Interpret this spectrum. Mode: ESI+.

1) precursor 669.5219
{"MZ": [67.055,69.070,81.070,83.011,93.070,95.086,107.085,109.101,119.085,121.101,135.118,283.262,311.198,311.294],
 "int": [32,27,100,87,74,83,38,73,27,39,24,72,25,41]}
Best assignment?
Small ions: 135.118 C10H15+, 119.085 C9H11+, 109.101 C8H13+, 107.085 C8H11+, 95.086 C7H11+, 93.070 C7H9+, 81.070 C6H9+, 69.070 C5H9+, 67.055 C5H7+. It comes off at 616 s.

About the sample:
Sample origin: Euphorbiaceae
Mass spectrometer: Q-Exactive Plus
Preparation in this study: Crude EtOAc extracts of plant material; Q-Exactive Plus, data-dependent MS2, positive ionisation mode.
Run details: setting: New Caledonia; method: Q-Exactive Plus, ddMS2, positive mode; extract: ethyl acetate; material: plant crude extract
Project: New Caledonian Euphorbiaceae part1
